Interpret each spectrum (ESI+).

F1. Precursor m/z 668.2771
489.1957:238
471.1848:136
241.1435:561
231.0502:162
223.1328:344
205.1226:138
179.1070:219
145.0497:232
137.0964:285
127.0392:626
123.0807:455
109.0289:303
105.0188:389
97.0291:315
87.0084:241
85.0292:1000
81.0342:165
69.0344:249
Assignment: Ion formula probably C28H46NO17+. Estimated probability 0.82. Energy setting: 27.5.
Fragment ions: m/z 69.0344 C4H5O+ | m/z 81.0342 C5H5O+ | m/z 85.0292 C4H5O2+ | m/z 87.0084 C3H3O3+ | m/z 97.0291 C5H5O2+ | m/z 105.0188 C3H5O4+ | m/z 109.0289 C6H5O2+ | m/z 123.0807 C8H11O+ | m/z 127.0392 C6H7O3+ | m/z 137.0964 C9H13O+ | m/z 145.0497 C6H9O4+ | m/z 179.1070 C11H15O2+ | m/z 205.1226 C13H17O2+ | m/z 223.1328 C13H19O3+ | m/z 231.0502 C9H11O7+ | m/z 241.1435 C13H21O4+

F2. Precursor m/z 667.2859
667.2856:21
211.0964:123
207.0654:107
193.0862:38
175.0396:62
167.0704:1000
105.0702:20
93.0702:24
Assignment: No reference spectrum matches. Tentative formulas, best first: C35H43N2O11+ 0.18. Energy setting: 27.5.

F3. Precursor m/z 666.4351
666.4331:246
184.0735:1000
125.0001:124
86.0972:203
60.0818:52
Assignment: Tentatively the lipid PC 25:1;O2 (C33H64NO10P, [M+H]+). Estimated probability 0.70. Energy setting: 27.5.
Fragment ions: m/z 60.0818 C3H10N+ | m/z 86.0972 C5H12N+ | m/z 125.0001 C2H6O4P+ | m/z 184.0735 C5H15NO4P+ | m/z 666.4331 precursor

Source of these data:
Study organism: Selaginella moellendorffii
MS platform: Q Exactive
Title: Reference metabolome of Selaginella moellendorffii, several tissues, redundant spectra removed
